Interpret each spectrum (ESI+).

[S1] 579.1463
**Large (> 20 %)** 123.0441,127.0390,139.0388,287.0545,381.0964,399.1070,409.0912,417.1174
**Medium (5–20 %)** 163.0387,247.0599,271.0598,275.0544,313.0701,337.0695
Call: Fragments with one fitting formula: 127.0390 C6H7O3+, 123.0441 C7H7O2+. Candidate ion formulas, none certain: C28H28NaO12+, score 0.25. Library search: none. It comes off at 273 s.

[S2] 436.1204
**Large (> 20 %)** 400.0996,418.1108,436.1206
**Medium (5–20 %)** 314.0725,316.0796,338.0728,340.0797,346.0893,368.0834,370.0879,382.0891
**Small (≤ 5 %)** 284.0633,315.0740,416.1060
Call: Probably not a sample metabolite as such: iron adduct ion, FeC17H32O7S+. It comes off at 279 s.

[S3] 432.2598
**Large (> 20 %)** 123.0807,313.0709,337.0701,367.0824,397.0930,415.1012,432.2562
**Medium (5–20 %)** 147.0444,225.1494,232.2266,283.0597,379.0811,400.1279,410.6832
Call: Ion formula probably C21H38NO8+. This scan alone may not settle the call. Much of the strong signal is not assigned to this ion. It comes off at 279 s.

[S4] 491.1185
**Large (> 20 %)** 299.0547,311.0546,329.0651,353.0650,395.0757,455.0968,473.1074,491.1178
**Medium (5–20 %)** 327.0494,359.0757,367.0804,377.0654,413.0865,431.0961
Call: Tentatively CC(=O)OCC1OC(c2c(O)cc(O)c3c(=O)cc(-c4ccc(O)c(O)c4)oc23)C(O)C(O)C1O or a related isomer (C23H22O12, [M+H]+). Likely class: Flavonoids. It comes off at 290 s.
Peak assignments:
  491.1178 = C23H23O12+ precursor
  473.1074 = C23H21O11+ (loss of H2O)
  455.0968 = C23H19O10+ (loss of 2 H2O)
  413.0865 = C21H17O9+ (loss of C2H6O3)
  395.0757 = C21H15O8+ (loss of C2H8O4)
  377.0654 = C21H13O7+
  359.0757 = C18H15O8+
  353.0650 = C19H13O7+
  329.0651 = C17H13O7+
  327.0494 = C17H11O7+
  311.0546 = C17H11O6+
  299.0547 = C16H11O6+

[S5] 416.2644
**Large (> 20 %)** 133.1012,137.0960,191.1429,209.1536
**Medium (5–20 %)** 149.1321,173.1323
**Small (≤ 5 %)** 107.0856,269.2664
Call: Likely formula C21H34O7 ([M+NH4]+, ion C21H38NO7+). It comes off at 290 s.
Peak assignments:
  209.1536 = C13H21O2+
  191.1429 = C13H19O+
  173.1323 = C13H17+
  149.1321 = C11H17+
  137.0960 = C9H13O+
  133.1012 = C10H13+

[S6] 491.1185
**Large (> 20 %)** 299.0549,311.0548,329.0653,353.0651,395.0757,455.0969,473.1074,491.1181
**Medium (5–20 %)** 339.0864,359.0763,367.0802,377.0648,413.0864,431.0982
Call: Tentatively CC(=O)OCC1OC(c2c(O)cc(O)c3c(=O)cc(-c4ccc(O)c(O)c4)oc23)C(O)C(O)C1O or a related isomer (C23H22O12, [M+H]+). Likely class: Flavonoids. It comes off at 291 s.
Peak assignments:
  491.1181 = C23H23O12+ precursor
  473.1074 = C23H21O11+ (loss of H2O)
  455.0969 = C23H19O10+ (loss of 2 H2O)
  431.0982 = C21H19O10+ (loss of C2H4O2)
  413.0864 = C21H17O9+ (loss of C2H6O3)
  395.0757 = C21H15O8+ (loss of C2H8O4)
  359.0763 = C18H15O8+
  353.0651 = C19H13O7+
  339.0864 = C19H15O6+
  329.0653 = C17H13O7+
  311.0548 = C17H11O6+
  299.0549 = C16H11O6+

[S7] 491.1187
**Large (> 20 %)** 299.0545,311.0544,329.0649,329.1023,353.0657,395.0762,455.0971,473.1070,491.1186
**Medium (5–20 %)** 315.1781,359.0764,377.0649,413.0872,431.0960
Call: Tentatively CC(=O)OCC1OC(c2c(O)cc(O)c3c(=O)cc(-c4ccc(O)c(O)c4)oc23)C(O)C(O)C1O or a related isomer (C23H22O12, [M+H]+). It comes off at 293 s.
Peak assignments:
  491.1186 = C23H23O12+ precursor
  473.1070 = C23H21O11+ (loss of H2O)
  455.0971 = C23H19O10+ (loss of 2 H2O)
  413.0872 = C21H17O9+ (loss of C2H6O3)
  395.0762 = C21H15O8+ (loss of C2H8O4)
  377.0649 = C21H13O7+
  359.0764 = C18H15O8+
  353.0657 = C19H13O7+
  329.1023 = C18H17O6+
  329.0649 = C17H13O7+
  311.0544 = C17H11O6+
  299.0545 = C16H11O6+

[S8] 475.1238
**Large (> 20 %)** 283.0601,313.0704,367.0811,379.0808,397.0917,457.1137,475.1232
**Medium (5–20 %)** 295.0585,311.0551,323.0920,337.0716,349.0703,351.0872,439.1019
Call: Tentatively CC(=O)OCC1OC(c2c(O)cc(O)c3c(=O)cc(-c4ccc(O)cc4)oc23)C(O)C(O)C1O or a related isomer (C23H22O11, [M+H]+). It comes off at 294 s.
Peak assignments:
  475.1232 = C23H23O11+ precursor
  457.1137 = C23H21O10+ (loss of H2O)
  439.1019 = C23H19O9+ (loss of 2 H2O)
  397.0917 = C21H17O8+ (loss of C2H6O3)
  379.0808 = C21H15O7+ (loss of C2H8O4)
  367.0811 = C20H15O7+
  351.0872 = C20H15O6+
  349.0703 = C20H13O6+
  337.0716 = C19H13O6+
  323.0920 = C19H15O5+
  313.0704 = C17H13O6+
  311.0551 = C17H11O6+
  283.0601 = C16H11O5+
Chance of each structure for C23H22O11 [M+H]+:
  CC(=O)OCC1OC(c2c(O)cc(O)c3c(=O)cc(-c4ccc(O)cc4)oc23)C(O)C(O)C1O, p=0.14
  none of these, p=0.86

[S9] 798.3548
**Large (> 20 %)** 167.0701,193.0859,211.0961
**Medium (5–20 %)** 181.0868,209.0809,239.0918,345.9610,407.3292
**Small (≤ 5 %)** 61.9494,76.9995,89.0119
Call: Likely formula C38H52O17 ([M+NH4]+, ion C38H56NO17+). Likely class: Lignan glycosides. It comes off at 295 s.
Peak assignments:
  239.0918 = C12H15O5+
  211.0961 = C11H15O4+
  209.0809 = C11H13O4+
  193.0859 = C11H13O3+
  181.0868 = C10H13O3+
  167.0701 = C9H11O3+

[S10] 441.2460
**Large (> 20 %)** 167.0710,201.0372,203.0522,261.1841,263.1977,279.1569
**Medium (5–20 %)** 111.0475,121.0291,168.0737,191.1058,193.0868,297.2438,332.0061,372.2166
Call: Mass differences fit C6H12O6 to 261.1841. Candidate ion formulas, none certain: C21H38NaO8+, score 0.57. The first would be C21H38O8 as [M+Na]+. If C21H38NaO8+: fragments: 297.2438 C18H33O3+, 279.1569 C14H24NaO4+, 263.1977 C15H28NaO2+, 261.1841 C15H26NaO2+, 203.0522 C6H12NaO6+, 201.0372 C6H10NaO6+, 193.0868 C11H13O3+, 167.0710 C9H11O3+, 121.0291 C7H5O2+. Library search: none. It comes off at 295 s.

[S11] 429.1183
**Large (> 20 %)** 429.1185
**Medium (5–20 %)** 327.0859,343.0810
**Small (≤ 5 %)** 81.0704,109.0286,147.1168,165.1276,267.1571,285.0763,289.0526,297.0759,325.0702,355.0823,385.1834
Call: Ion formula probably C22H21O9+. It comes off at 296 s.
Peak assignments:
  429.1185 = C22H21O9+ precursor
  355.0823 = C19H15O7+ (loss of C3H6O2)
  343.0810 = C18H15O7+ (loss of C4H6O2)
  327.0859 = C18H15O6+
  325.0702 = C18H13O6+
  297.0759 = C17H13O5+
  285.0763 = C16H13O5+
  147.1168 = C11H15+
  109.0286 = C6H5O2+
  81.0704 = C6H9+

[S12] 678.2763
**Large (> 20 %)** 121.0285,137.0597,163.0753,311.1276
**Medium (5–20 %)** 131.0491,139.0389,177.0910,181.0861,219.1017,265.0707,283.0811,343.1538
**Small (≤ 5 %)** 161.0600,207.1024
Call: Candidate ion formulas, none certain: C33H44NO14+, score 0.57. The first would be C33H40O14 as [M+NH4]+. If C33H44NO14+: fragments: 343.1538 C20H23O5+, 311.1276 C19H19O4+, 283.0811 C13H15O7+, 265.0707 C13H13O6+, 219.1017 C13H15O3+, 207.1024 C12H15O3+, 181.0861 C10H13O3+, 177.0910 C11H13O2+, 163.0753 C10H11O2+, 161.0600 C10H9O2+, 139.0389 C7H7O3+, 137.0597 C8H9O2+, 131.0491 C9H7O+, 121.0285 C7H5O2+. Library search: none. It comes off at 297 s.

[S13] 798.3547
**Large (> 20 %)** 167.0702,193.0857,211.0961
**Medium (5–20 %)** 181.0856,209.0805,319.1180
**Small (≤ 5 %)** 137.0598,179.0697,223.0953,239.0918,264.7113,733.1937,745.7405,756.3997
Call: Likely formula C38H52O17 ([M+NH4]+, ion C38H56NO17+). Likely class: Lignan glycosides. It comes off at 300 s.
Peak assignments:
  319.1180 = C17H19O6+
  211.0961 = C11H15O4+
  209.0805 = C11H13O4+
  193.0857 = C11H13O3+
  181.0856 = C10H13O3+
  167.0702 = C9H11O3+

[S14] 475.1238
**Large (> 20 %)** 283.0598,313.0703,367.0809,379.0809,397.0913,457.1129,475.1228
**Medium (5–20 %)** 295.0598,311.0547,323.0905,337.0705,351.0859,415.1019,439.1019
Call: Tentatively CC(=O)OCC1OC(c2c(O)cc(O)c3c(=O)cc(-c4ccc(O)cc4)oc23)C(O)C(O)C1O or a related isomer (C23H22O11, [M+H]+). It comes off at 301 s.
Peak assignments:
  475.1228 = C23H23O11+ precursor
  457.1129 = C23H21O10+ (loss of H2O)
  439.1019 = C23H19O9+ (loss of 2 H2O)
  415.1019 = C21H19O9+ (loss of C2H4O2)
  397.0913 = C21H17O8+ (loss of C2H6O3)
  379.0809 = C21H15O7+ (loss of C2H8O4)
  367.0809 = C20H15O7+
  351.0859 = C20H15O6+
  337.0705 = C19H13O6+
  313.0703 = C17H13O6+
  311.0547 = C17H11O6+
  295.0598 = C17H11O5+
  283.0598 = C16H11O5+
Chance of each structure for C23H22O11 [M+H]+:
  CC(=O)OCC1OC(c2c(O)cc(O)c3c(=O)cc(-c4ccc(O)cc4)oc23)C(O)C(O)C1O, p=0.14
  none of these, p=0.86

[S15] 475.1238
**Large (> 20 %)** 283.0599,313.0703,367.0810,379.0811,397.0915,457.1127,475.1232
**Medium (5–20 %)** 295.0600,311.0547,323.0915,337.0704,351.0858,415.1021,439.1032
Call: Tentatively CC(=O)OCC1OC(c2c(O)cc(O)c3c(=O)cc(-c4ccc(O)cc4)oc23)C(O)C(O)C1O or a related isomer (C23H22O11, [M+H]+). It comes off at 302 s.
Peak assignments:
  475.1232 = C23H23O11+ precursor
  457.1127 = C23H21O10+ (loss of H2O)
  439.1032 = C23H19O9+ (loss of 2 H2O)
  415.1021 = C21H19O9+ (loss of C2H4O2)
  397.0915 = C21H17O8+ (loss of C2H6O3)
  379.0811 = C21H15O7+ (loss of C2H8O4)
  367.0810 = C20H15O7+
  351.0858 = C20H15O6+
  337.0704 = C19H13O6+
  323.0915 = C19H15O5+
  313.0703 = C17H13O6+
  311.0547 = C17H11O6+
  295.0600 = C17H11O5+
  283.0599 = C16H11O5+
Chance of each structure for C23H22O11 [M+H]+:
  CC(=O)OCC1OC(c2c(O)cc(O)c3c(=O)cc(-c4ccc(O)cc4)oc23)C(O)C(O)C1O, p=0.14
  none of these, p=0.86

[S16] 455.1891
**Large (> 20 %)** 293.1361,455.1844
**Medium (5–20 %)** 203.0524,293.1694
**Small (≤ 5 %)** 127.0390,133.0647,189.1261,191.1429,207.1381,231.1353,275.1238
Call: Mass differences fit C6H10O5 to 293.1361. Fragments with one fitting formula: 127.0390 C6H7O3+. No confident formula. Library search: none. It comes off at 303 s.

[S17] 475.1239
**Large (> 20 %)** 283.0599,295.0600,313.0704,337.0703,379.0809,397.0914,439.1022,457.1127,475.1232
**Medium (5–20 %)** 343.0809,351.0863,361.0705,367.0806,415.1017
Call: Tentatively CC(=O)OCC1OC(c2c(O)cc(O)c3c(=O)cc(-c4ccc(O)cc4)oc23)C(O)C(O)C1O or a related isomer (C23H22O11, [M+H]+). It comes off at 305 s.
Peak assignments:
  475.1232 = C23H23O11+ precursor
  457.1127 = C23H21O10+ (loss of H2O)
  439.1022 = C23H19O9+ (loss of 2 H2O)
  415.1017 = C21H19O9+ (loss of C2H4O2)
  397.0914 = C21H17O8+ (loss of C2H6O3)
  379.0809 = C21H15O7+ (loss of C2H8O4)
  367.0806 = C20H15O7+
  361.0705 = C21H13O6+
  351.0863 = C20H15O6+
  343.0809 = C18H15O7+
  337.0703 = C19H13O6+
  313.0704 = C17H13O6+
  295.0600 = C17H11O5+
  283.0599 = C16H11O5+
Chance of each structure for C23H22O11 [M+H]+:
  CC(=O)OCC1OC(c2c(O)cc(O)c3c(=O)cc(-c4ccc(O)cc4)oc23)C(O)C(O)C1O, p=0.14
  none of these, p=0.86

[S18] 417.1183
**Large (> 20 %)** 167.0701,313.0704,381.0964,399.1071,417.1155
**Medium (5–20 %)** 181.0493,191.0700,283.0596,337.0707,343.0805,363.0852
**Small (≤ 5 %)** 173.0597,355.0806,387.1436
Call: No confident formula. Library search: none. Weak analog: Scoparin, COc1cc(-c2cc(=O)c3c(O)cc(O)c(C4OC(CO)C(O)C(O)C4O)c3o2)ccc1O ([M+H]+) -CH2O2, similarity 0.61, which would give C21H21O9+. It comes off at 306 s.

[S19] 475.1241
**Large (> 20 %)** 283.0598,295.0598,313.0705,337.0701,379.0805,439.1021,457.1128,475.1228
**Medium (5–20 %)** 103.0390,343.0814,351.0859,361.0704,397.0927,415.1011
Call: Tentatively CC(=O)OCC1OC(c2c(O)cc(O)c3c(=O)cc(-c4ccc(O)cc4)oc23)C(O)C(O)C1O or a related isomer (C23H22O11, [M+H]+). It comes off at 307 s.
Peak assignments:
  475.1228 = C23H23O11+ precursor
  457.1128 = C23H21O10+ (loss of H2O)
  439.1021 = C23H19O9+ (loss of 2 H2O)
  397.0927 = C21H17O8+ (loss of C2H6O3)
  379.0805 = C21H15O7+ (loss of C2H8O4)
  361.0704 = C21H13O6+
  351.0859 = C20H15O6+
  343.0814 = C18H15O7+
  337.0701 = C19H13O6+
  313.0705 = C17H13O6+
  295.0598 = C17H11O5+
  283.0598 = C16H11O5+
  103.0390 = C4H7O3+
Chance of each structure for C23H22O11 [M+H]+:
  CC(=O)OCC1OC(c2c(O)cc(O)c3c(=O)cc(-c4ccc(O)cc4)oc23)C(O)C(O)C1O, p=0.14
  none of these, p=0.86

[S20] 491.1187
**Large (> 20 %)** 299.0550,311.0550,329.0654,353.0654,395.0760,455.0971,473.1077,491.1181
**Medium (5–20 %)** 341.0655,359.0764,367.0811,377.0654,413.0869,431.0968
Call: Tentatively CC(=O)OCC1OC(c2c(O)cc(O)c3c(=O)cc(-c4ccc(O)c(O)c4)oc23)C(O)C(O)C1O or a related isomer (C23H22O12, [M+H]+). Likely class: Flavonoids. It comes off at 308 s.
Peak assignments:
  491.1181 = C23H23O12+ precursor
  473.1077 = C23H21O11+ (loss of H2O)
  455.0971 = C23H19O10+ (loss of 2 H2O)
  431.0968 = C21H19O10+ (loss of C2H4O2)
  413.0869 = C21H17O9+ (loss of C2H6O3)
  395.0760 = C21H15O8+ (loss of C2H8O4)
  377.0654 = C21H13O7+
  367.0811 = C20H15O7+
  359.0764 = C18H15O8+
  353.0654 = C19H13O7+
  341.0655 = C18H13O7+
  329.0654 = C17H13O7+
  311.0550 = C17H11O6+
  299.0550 = C16H11O6+

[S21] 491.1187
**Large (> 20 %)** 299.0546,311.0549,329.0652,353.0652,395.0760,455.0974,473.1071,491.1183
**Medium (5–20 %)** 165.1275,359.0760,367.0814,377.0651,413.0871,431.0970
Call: Tentatively CC(=O)OCC1OC(c2c(O)cc(O)c3c(=O)cc(-c4ccc(O)c(O)c4)oc23)C(O)C(O)C1O or a related isomer (C23H22O12, [M+H]+). It comes off at 309 s.
Peak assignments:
  491.1183 = C23H23O12+ precursor
  473.1071 = C23H21O11+ (loss of H2O)
  455.0974 = C23H19O10+ (loss of 2 H2O)
  431.0970 = C21H19O10+ (loss of C2H4O2)
  413.0871 = C21H17O9+ (loss of C2H6O3)
  395.0760 = C21H15O8+ (loss of C2H8O4)
  377.0651 = C21H13O7+
  367.0814 = C20H15O7+
  359.0760 = C18H15O8+
  353.0652 = C19H13O7+
  329.0652 = C17H13O7+
  311.0549 = C17H11O6+
  299.0546 = C16H11O6+
  165.1275 = C11H17O+

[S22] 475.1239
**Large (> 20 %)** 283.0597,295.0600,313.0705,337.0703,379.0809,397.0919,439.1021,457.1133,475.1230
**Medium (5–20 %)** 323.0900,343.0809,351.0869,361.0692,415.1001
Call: Tentatively CC(=O)OCC1OC(c2c(O)cc(O)c3c(=O)cc(-c4ccc(O)cc4)oc23)C(O)C(O)C1O or a related isomer (C23H22O11, [M+H]+). It comes off at 309 s.
Peak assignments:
  475.1230 = C23H23O11+ precursor
  457.1133 = C23H21O10+ (loss of H2O)
  439.1021 = C23H19O9+ (loss of 2 H2O)
  397.0919 = C21H17O8+ (loss of C2H6O3)
  379.0809 = C21H15O7+ (loss of C2H8O4)
  351.0869 = C20H15O6+
  343.0809 = C18H15O7+
  337.0703 = C19H13O6+
  313.0705 = C17H13O6+
  295.0600 = C17H11O5+
  283.0597 = C16H11O5+
Chance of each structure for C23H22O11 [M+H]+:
  CC(=O)OCC1OC(c2c(O)cc(O)c3c(=O)cc(-c4ccc(O)cc4)oc23)C(O)C(O)C1O, p=0.14
  none of these, p=0.86

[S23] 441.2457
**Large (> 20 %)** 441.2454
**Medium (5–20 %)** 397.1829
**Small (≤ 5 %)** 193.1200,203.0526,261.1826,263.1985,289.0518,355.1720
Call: Likely formula C21H38O8 ([M+Na]+, ion C21H38NaO8+). It comes off at 309 s.
Peak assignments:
  441.2454 = C21H38NaO8+ precursor
  397.1829 = C18H30NaO8+ (loss of C3H8)
  355.1720 = C16H28NaO7+ (loss of C5H10O)
  263.1985 = C15H28NaO2+
  261.1826 = C15H26NaO2+
  203.0526 = C6H12NaO6+
  193.1200 = C10H18NaO2+

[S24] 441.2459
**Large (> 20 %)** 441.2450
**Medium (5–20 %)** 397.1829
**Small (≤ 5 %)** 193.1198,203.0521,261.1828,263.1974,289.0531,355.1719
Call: Likely formula C21H38O8 ([M+Na]+, ion C21H38NaO8+). It comes off at 310 s.
Peak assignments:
  441.2450 = C21H38NaO8+ precursor
  397.1829 = C18H30NaO8+ (loss of C3H8)
  261.1828 = C15H26NaO2+
  203.0521 = C6H12NaO6+

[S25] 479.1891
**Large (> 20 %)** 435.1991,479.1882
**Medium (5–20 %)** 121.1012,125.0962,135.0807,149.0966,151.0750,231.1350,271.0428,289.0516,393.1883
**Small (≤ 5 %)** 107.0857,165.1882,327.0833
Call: Ion formula probably C22H32NaO10+. It comes off at 312 s.
Peak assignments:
  479.1882 = C22H32NaO10+ precursor
  435.1991 = C21H32NaO8+ (loss of CO2)
  393.1883 = C19H30NaO7+ (loss of C3H2O3)
  271.0428 = C9H12NaO8+
  151.0750 = C9H11O2+
  149.0966 = C10H13O+
  135.0807 = C9H11O+
  125.0962 = C8H13O+
  121.1012 = C9H13+
  107.0857 = C8H11+

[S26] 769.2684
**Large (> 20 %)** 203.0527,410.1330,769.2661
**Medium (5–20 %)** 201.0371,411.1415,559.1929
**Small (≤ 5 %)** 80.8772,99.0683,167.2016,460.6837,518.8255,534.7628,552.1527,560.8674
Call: Likely formula C37H46O16 ([M+Na]+, ion C37H46NaO16+). Likely class: Lignan glycosides. It comes off at 317 s.
Peak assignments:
  769.2661 = C37H46NaO16+ precursor
  559.1929 = C30H32NaO9+
  411.1415 = C21H24NaO7+
  410.1330 = C21H23NaO7+•
  203.0527 = C6H12NaO6+
  201.0371 = C6H10NaO6+

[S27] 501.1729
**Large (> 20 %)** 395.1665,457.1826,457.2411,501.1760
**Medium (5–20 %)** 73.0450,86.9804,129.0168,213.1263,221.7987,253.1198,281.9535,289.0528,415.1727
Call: Ion formula probably C24H30NaO10+. It comes off at 319 s.
Peak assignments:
  501.1760 = C24H30NaO10+ precursor
  457.1826 = C23H30NaO8+ (loss of CO2)
  415.1727 = C21H28NaO7+ (loss of C3H2O3)
  289.0528 = C9H14NaO9+
  253.1198 = C15H18NaO2+
  213.1263 = C13H18NaO+
  129.0168 = C3H6NaO4+

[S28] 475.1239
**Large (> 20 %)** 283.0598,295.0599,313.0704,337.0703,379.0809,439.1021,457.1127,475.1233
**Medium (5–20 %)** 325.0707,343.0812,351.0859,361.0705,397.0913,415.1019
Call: Tentatively CC(=O)OCC1OC(c2c(O)cc(O)c3c(=O)cc(-c4ccc(O)cc4)oc23)C(O)C(O)C1O or a related isomer (C23H22O11, [M+H]+). It comes off at 319 s.
Peak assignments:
  475.1233 = C23H23O11+ precursor
  457.1127 = C23H21O10+ (loss of H2O)
  439.1021 = C23H19O9+ (loss of 2 H2O)
  415.1019 = C21H19O9+ (loss of C2H4O2)
  397.0913 = C21H17O8+ (loss of C2H6O3)
  379.0809 = C21H15O7+ (loss of C2H8O4)
  361.0705 = C21H13O6+
  351.0859 = C20H15O6+
  343.0812 = C18H15O7+
  337.0703 = C19H13O6+
  325.0707 = C18H13O6+
  313.0704 = C17H13O6+
  295.0599 = C17H11O5+
  283.0598 = C16H11O5+
Chance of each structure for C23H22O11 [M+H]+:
  CC(=O)OCC1OC(c2c(O)cc(O)c3c(=O)cc(-c4ccc(O)cc4)oc23)C(O)C(O)C1O, p=0.14
  none of these, p=0.86

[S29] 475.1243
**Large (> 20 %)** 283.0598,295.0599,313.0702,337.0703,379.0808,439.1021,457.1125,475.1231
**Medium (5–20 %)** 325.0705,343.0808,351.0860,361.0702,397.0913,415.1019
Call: Tentatively CC(=O)OCC1OC(c2c(O)cc(O)c3c(=O)cc(-c4ccc(O)cc4)oc23)C(O)C(O)C1O or a related isomer (C23H22O11, [M+H]+). It comes off at 320 s.
Peak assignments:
  475.1231 = C23H23O11+ precursor
  457.1125 = C23H21O10+ (loss of H2O)
  439.1021 = C23H19O9+ (loss of 2 H2O)
  415.1019 = C21H19O9+ (loss of C2H4O2)
  397.0913 = C21H17O8+ (loss of C2H6O3)
  379.0808 = C21H15O7+ (loss of C2H8O4)
  361.0702 = C21H13O6+
  351.0860 = C20H15O6+
  343.0808 = C18H15O7+
  337.0703 = C19H13O6+
  325.0705 = C18H13O6+
  313.0702 = C17H13O6+
  295.0599 = C17H11O5+
  283.0598 = C16H11O5+
Chance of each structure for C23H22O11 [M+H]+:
  CC(=O)OCC1OC(c2c(O)cc(O)c3c(=O)cc(-c4ccc(O)cc4)oc23)C(O)C(O)C1O, p=0.14
  none of these, p=0.86

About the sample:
Organism or sample type: Ochna multiflora
Instrument: Orbitrap Fusion
Sample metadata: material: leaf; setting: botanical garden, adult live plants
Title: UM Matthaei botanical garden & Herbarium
